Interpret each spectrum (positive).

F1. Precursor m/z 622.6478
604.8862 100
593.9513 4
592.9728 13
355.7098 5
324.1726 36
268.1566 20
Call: Ion formula probably C41H84NO2+. A better scan would help confirm this. RT 3946 s.

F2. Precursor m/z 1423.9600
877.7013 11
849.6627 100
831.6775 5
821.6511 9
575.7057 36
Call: Ion formula probably C77H142NaO17P2+. A better scan would help confirm this. Much of the strong signal is not assigned to this ion. RT 3981 s.

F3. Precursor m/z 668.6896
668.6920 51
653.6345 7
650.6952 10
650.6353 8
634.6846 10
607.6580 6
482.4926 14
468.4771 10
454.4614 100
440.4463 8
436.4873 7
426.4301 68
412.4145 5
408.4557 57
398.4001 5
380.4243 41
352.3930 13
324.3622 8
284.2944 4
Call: Tentative formulas, best first: C43H90NO3+ 0.62. Under C43H90NO3+: fragment formulas: 482.4926 C31H64NO2+, 468.4771 C30H62NO2+, 454.4614 C29H60NO2+, 440.4463 C28H58NO2+, 436.4873 C30H62N+, 426.4301 C27H56NO2+, 412.4145 C26H54NO2+, 408.4557 C28H58N+, 398.4001 C25H52NO2+, 380.4243 C26H54N+, 352.3930 C24H50N+, 324.3622 C22H46N+, 284.2944 C18H38NO+. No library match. RT 3956 s.

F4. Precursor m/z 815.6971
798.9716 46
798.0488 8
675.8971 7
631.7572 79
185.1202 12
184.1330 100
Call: Ion formula probably C47H96N2O6P+. RT 3968 s.

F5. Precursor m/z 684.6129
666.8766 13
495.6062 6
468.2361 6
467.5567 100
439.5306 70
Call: Composition C41H82NO6+; not identified further. A better scan would help confirm this. RT 3977 s.

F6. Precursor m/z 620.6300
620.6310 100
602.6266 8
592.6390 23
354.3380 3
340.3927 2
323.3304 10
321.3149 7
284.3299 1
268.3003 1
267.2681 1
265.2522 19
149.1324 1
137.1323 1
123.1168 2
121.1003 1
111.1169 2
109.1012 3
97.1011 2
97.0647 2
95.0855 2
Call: Reads as inorganic or metal-containing ion. A better scan would help confirm this. Confidence 0.77. RT 3984 s.

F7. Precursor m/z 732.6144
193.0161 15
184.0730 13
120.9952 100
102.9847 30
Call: Ion formula probably C42H86NO6S+. Confidence 0.68. RT 3970 s.
Assigned peaks: 102.9847 C3H3O2S+; 120.9952 C3H5O3S+; 184.0730 C9H12O4+•; 193.0161 C6H9O5S+
Structure candidates for C42H82O6S [M+NH4]+, most likely first: octadecyl 3-(3-octadecoxy-3-oxopropyl)sulfonylpropanoate, CCCCCCCCCCCCCCCCCCOC(=O)CCS(=O)(=O)CCC(=O)OCCCCCCCCCCCCCCCCCC, p=0.24; none of these, p=0.76

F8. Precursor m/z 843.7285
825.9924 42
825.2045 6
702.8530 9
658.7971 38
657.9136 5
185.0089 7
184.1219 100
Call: Ion formula probably C49H100N2O6P+. A better scan would help confirm this. RT 3949 s.

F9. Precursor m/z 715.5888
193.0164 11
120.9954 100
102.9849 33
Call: Tentative formulas, best first: C42H83O6S+ 0.09. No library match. RT 3973 s.

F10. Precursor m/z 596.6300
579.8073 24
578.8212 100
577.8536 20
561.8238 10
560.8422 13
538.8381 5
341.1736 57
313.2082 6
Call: Reads as inorganic or metal-containing ion. A better scan would help confirm this. Confidence 0.78. RT 3941 s.

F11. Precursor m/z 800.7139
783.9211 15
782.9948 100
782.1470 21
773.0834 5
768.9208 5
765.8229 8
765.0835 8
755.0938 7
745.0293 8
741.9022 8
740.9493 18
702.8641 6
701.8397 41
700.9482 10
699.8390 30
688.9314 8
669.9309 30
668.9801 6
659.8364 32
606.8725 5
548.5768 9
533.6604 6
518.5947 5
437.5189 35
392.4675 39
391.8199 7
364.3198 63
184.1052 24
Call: Ion formula probably C51H94NO5+. A better scan would help confirm this. Much of the strong signal is not assigned to this ion. RT 3973 s.

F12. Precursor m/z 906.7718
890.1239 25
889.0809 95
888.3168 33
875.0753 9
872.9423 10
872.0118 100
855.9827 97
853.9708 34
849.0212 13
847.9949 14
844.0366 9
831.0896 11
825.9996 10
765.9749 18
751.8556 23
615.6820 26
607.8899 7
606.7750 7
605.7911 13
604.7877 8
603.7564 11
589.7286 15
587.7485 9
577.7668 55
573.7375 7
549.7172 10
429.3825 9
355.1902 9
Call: Reads as siloxane background ion. A better scan would help confirm this. Confidence 0.93. RT 3989 s.

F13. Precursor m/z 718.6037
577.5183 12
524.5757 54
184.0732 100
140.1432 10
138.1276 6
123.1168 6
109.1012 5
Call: Low-mass fragments fit 140.1432 C9H18N+, 138.1276 C9H16N+, 123.1168 C9H15+, 109.1012 C8H13+. Formula: undetermined. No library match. RT 3944 s.

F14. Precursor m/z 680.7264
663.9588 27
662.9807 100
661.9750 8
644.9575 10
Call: Reads as inorganic or metal-containing ion. Confidence 0.80. RT 3976 s.

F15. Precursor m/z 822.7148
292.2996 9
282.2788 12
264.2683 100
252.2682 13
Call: A weak lead: HexCer 44:1;O2, C50H97NO8, [M+H-H2O]+. Confidence 0.51. RT 3944 s.
Assigned peaks: 252.2682 C17H34N+; 264.2683 C18H34N+; 282.2788 C18H36NO+; 292.2996 C20H38N+

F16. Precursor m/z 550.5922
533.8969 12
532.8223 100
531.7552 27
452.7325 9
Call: Ion formula probably C37H76NO+. A better scan would help confirm this. RT 3961 s.

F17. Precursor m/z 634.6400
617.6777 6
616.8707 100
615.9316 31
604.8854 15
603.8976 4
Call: Reads as inorganic or metal-containing ion. Confidence 0.80. RT 3964 s.

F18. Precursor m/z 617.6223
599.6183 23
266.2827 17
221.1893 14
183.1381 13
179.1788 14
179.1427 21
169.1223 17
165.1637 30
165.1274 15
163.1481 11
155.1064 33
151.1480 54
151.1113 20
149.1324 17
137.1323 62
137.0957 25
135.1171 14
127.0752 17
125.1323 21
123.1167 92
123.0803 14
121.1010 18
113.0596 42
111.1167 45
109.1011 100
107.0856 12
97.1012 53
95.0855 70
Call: Tentative formulas, best first: C42H81O2+ 0.70. Under C42H81O2+: assigned ions: 221.1893 C15H25O+, 183.1381 C11H19O2+, 179.1788 C13H23+, 179.1427 C12H19O+, 169.1223 C10H17O2+, 165.1637 C12H21+, 165.1274 C11H17O+, 163.1481 C12H19+, 155.1064 C9H15O2+, 151.1480 C11H19+, 151.1113 C10H15O+, 149.1324 C11H17+, 137.1323 C10H17+, 137.0957 C9H13O+, 135.1171 C10H15+, 127.0752 C7H11O2+, 125.1323 C9H17+, 123.1167 C9H15+, 123.0803 C8H11O+, 121.1010 C9H13+, 113.0596 C6H9O2+, 111.1167 C8H15+, 109.1011 C8H13+, 107.0856 C8H11+, 97.1012 C7H13+, 95.0855 C7H11+. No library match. RT 3983 s.

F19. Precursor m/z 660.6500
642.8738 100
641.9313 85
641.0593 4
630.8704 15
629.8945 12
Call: Reads as inorganic or metal-containing ion. Confidence 0.80. RT 3955 s.

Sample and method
Organism or sample type: Homo sapiens
MS platform: LTQ Orbitrap Velos
Run details: method: lipidomics LC-MS/MS positive mode, HSS T3 column, LTQ Orbitrap Velos; material: primary human airway epithelial cells; treatment: mock infection; time: 48 h
Study: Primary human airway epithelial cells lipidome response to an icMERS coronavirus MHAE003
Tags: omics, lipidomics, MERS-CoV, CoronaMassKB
